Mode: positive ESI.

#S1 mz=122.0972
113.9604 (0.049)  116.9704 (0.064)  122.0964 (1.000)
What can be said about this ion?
Ion formula probably C8H12N+. A better scan would help confirm this. It comes off at 51 s.

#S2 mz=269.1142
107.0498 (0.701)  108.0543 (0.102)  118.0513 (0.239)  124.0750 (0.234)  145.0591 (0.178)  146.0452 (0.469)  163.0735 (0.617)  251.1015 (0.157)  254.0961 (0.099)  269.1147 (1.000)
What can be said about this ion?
No formula scored well. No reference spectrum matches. It comes off at 63 s.

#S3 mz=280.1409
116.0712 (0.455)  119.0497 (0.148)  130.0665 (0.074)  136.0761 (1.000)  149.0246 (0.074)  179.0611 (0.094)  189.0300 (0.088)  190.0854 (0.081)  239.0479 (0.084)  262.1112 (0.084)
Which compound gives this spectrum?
Small ions: 116.0712 C5H10NO2+. Candidate ion formulas, none certain: C11H22NO7+ 0.32; C12H26NO2S2+ 0.08. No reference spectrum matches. It comes off at 95 s.

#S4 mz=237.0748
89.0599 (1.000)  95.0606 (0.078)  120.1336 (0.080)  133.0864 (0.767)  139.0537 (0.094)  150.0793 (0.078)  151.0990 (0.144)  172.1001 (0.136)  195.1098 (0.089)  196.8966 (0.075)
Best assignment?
Small ions: 95.0606 C5H7N2+, 89.0599 C4H9O2+. Candidate ion formulas, none certain: C12H13O5+ 0.43. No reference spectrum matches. It comes off at 113 s.

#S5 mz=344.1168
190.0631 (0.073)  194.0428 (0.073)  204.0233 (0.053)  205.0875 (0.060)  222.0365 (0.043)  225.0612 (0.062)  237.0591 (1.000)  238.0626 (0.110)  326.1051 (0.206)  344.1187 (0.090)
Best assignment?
Probably not a sample metabolite as such: calcium adduct ion, CaC17H22NO4+. Confidence 0.51. It comes off at 120 s.

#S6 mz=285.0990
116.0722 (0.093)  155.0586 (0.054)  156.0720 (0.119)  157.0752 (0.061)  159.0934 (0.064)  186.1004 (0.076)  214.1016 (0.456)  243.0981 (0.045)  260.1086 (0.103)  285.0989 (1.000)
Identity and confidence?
Small ions: 116.0722 C5H10NO2+. No formula scored well. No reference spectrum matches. It comes off at 142 s.

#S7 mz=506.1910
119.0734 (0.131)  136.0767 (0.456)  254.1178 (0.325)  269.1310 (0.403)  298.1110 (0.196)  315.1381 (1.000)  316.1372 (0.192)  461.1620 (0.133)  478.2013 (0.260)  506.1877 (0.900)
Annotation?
Candidate ion formulas, none certain: C25H29N3NaO7+ 0.15; C27H28N3O7+ 0.11. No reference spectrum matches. It comes off at 158 s.

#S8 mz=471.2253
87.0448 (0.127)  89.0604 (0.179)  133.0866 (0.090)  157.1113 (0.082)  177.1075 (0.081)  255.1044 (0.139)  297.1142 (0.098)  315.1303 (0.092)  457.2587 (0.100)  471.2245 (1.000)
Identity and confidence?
Small ions: 89.0604 C4H9O2+, 87.0448 C4H7O2+. No formula scored well. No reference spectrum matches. It comes off at 183 s.

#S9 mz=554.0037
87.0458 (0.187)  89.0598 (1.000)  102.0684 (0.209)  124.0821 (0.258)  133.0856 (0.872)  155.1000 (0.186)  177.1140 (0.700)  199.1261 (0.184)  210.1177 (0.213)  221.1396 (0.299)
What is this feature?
Small ions: 89.0598 C4H9O2+. No formula scored well. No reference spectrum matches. It comes off at 233 s.

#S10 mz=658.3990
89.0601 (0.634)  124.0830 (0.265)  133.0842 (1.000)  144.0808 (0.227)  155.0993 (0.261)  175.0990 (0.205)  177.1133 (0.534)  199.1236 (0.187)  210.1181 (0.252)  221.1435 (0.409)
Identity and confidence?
Small ions: 89.0601 C4H9O2+. No formula scored well. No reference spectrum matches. It comes off at 242 s.

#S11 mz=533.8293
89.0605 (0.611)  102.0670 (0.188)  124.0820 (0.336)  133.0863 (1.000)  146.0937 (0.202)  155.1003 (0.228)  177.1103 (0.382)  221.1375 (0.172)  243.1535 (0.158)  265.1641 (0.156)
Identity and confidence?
Small ions: 89.0605 C4H9O2+. No formula scored well. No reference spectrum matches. It comes off at 246 s.

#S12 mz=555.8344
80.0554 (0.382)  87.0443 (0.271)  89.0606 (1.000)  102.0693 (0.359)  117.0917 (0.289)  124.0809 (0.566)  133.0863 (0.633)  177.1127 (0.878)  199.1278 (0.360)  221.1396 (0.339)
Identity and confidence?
Small ions: 89.0606 C4H9O2+, 87.0443 C4H7O2+. No formula scored well. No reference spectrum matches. It comes off at 247 s.

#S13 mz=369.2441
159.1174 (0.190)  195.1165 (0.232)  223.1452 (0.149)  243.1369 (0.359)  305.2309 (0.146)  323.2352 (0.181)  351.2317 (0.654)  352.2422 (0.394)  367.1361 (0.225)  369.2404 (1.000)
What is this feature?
Small ions: 159.1174 C12H15+. No formula scored well. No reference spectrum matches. It comes off at 252 s.

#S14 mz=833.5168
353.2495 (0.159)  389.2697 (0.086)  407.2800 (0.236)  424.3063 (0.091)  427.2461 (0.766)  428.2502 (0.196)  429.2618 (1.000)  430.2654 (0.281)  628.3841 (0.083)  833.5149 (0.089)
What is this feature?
Ion formula probably C48H72NaO10+. The selected precursor is its M+2 isotope peak. Confidence 0.61. It comes off at 264 s.

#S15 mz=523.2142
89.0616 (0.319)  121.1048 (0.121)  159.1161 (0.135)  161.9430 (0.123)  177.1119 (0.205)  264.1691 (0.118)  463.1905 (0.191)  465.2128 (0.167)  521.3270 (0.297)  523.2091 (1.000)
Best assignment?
No formula scored well. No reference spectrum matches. It comes off at 271 s.

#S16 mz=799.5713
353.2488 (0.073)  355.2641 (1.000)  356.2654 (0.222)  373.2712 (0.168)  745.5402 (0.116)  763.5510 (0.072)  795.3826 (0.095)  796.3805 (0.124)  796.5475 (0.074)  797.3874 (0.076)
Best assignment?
Tentatively CC(CCC(=O)OC1CCC2(C)C(C1)CC(O)C1C2CC(O)C2(C)C(C(C)CCC(=O)O)CCC12)C1CCC2C3C(O)CC4CC(O)CCC4(C)C3CC(O)C12C or a related isomer (C48H78O9, [M+H]+). Confidence 0.50. It comes off at 365 s.
Annotated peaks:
- 353.2488 C24H33O2+
- 355.2641 C24H35O2+
- 745.5402 C48H73O6+ (loss of 3 H2O)
- 763.5510 C48H75O7+ (loss of 2 H2O)
Candidates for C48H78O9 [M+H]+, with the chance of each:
- 0.20 CC(CCC(=O)OC1CCC2(C)C(C1)CC(O)C1C2CC(O)C2(C)C(C(C)CCC(=O)O)CCC12)C1CCC2C3C(O)CC4CC(O)CCC4(C)C3CC(O)C12C
- 0.20 CC(CCC(=O)OC(=O)CCC(C)C1CCC2C3C(O)CC4CC(O)CCC4(C)C3CC(O)C12C)C1CCC2C3C(O)CC4CC(O)CCC4(C)C3CC(O)C12C
- 0.60 not listed

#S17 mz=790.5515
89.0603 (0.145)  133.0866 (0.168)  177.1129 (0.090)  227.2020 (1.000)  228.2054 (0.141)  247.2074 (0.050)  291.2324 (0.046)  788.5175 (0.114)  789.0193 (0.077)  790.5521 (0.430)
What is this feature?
[M+NH4]+ of C38H76O15; probably CCCCCCCCCCCC(=O)OCCOCCOCCOCCOCCOCCOCCOCCOCCOCCOCCOCCOCCO or a near isomer. Confidence 0.72. It comes off at 373 s.
Annotated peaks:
- 89.0603 C4H9O2+
- 177.1129 C8H17O4+
- 227.2020 C14H27O2+
- 247.2074 C17H27O+
- 291.2324 C19H31O2+
- 790.5521 precursor
Candidates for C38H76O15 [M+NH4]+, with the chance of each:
- 0.72 CCCCCCCCCCCC(=O)OCCOCCOCCOCCOCCOCCOCCOCCOCCOCCOCCOCCOCCO
- 0.28 not listed

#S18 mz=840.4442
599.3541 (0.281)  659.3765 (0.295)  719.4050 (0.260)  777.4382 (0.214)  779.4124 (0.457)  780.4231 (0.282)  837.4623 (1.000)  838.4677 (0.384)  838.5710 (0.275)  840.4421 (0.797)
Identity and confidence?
Ion formula probably C41H68NaO16+. The selected precursor is its M+1 isotope peak. It comes off at 404 s.

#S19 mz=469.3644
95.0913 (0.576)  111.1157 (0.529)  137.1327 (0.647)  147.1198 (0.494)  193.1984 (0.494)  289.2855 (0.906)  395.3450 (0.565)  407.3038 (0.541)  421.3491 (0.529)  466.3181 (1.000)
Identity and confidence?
Small ions: 137.1327 C10H17+. No formula scored well. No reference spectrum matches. It comes off at 469 s.

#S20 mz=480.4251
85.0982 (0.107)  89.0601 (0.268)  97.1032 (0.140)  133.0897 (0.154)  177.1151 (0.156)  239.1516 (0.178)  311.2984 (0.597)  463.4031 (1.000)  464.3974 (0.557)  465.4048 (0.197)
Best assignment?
Small ions: 89.0601 C4H9O2+. No formula scored well. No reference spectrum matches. It comes off at 476 s.

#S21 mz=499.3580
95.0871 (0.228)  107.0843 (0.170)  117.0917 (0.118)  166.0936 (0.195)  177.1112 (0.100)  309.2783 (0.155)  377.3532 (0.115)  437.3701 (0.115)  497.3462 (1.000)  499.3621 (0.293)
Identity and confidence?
Small ions: 95.0871 C7H11+. No formula scored well. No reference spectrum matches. It comes off at 496 s.

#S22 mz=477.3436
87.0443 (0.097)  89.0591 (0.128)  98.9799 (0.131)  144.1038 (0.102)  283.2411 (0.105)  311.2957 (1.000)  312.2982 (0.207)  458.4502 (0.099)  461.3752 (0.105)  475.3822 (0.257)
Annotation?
Small ions: 144.1038 C7H14NO2+, 89.0591 C4H9O2+, 87.0443 C4H7O2+. No formula scored well. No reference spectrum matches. It comes off at 497 s.

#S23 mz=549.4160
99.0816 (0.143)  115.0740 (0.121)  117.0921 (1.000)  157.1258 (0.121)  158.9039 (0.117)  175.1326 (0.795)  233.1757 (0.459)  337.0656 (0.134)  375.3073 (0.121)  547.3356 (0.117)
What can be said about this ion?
Ion formula probably C33H57O6+. Confidence 0.59. It comes off at 539 s.
Annotated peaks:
- 99.0816 C6H11O+
- 117.0921 C6H13O2+
- 175.1326 C9H19O3+
- 233.1757 C12H25O4+

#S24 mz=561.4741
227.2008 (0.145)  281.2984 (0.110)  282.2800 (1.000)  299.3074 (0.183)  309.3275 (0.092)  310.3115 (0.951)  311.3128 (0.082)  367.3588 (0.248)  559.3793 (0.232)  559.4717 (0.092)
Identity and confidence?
Candidate ion formulas, none certain: C33H61N4O3+ 0.19. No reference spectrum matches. It comes off at 551 s.

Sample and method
Sample origin: Homo sapiens
Acquired on: maXis impact HD
Material: stool (fecal swab)
Extract: 90% ethanol-water
Method: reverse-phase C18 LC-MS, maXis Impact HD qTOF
Project: American Gut Phase 1 - Metabolomics
Keywords: human, stool, fecal, metabolome
